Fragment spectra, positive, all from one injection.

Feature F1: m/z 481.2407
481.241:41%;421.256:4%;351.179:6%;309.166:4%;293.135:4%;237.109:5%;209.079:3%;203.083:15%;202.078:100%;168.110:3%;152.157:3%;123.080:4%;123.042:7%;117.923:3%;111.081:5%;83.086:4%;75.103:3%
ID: Tentative formulas, best first: C23H38NaO9+ 0.64. If right, neutral C23H38O9, [M+Na]+. If C23H38NaO9+: fragments: 351.179 C19H27O6+, 237.109 C11H18NaO4+, 123.042 C5H8NaO2+, 111.081 C7H11O+, 83.086 C6H11+. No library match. Retention 750 s.

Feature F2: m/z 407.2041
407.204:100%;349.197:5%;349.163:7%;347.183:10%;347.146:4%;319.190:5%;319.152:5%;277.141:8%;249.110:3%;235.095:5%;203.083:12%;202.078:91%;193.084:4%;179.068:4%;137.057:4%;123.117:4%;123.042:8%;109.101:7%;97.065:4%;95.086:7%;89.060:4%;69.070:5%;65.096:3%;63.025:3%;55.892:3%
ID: Tentative composition C20H32NaO7+. Another ion of the same compound would help confirm this. Retention 758 s.
Peaks:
  69.070: C5H9+
  89.060: C4H9O2+
  95.086: C7H11+
  109.101: C8H13+
  123.042: C5H8NaO2+
  123.117: C9H15+
  137.057: C6H10NaO2+
  179.068: C8H12NaO3+
  193.084: C9H14NaO3+
  277.141: C14H22NaO4+
  319.152: C16H24NaO5+ (loss of C4H8O2)
  319.190: C19H27O4+ (loss of CH5NaO3)
  347.146: C17H24NaO6+ (loss of C3H8O)
  347.183: C18H28NaO5+ (loss of C2H4O2)
  407.204: C20H32NaO7+ (precursor)

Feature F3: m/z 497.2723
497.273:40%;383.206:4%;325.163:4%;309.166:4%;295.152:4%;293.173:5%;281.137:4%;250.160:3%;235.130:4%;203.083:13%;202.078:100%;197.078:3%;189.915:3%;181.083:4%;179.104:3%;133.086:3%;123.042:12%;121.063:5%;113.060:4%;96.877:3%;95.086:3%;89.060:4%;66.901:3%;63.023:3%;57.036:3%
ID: Tentative formulas, best first: C24H42NaO9+ 0.25. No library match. Retention 764 s.

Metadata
Acquired on: Orbitrap Exploris 480
Method: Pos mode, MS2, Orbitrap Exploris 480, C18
Run type: pooled QC
Project: DOM Interlab Ring Trial LCMS - Lab 26
Tags: LCMS, DOM, Algal, Interlab
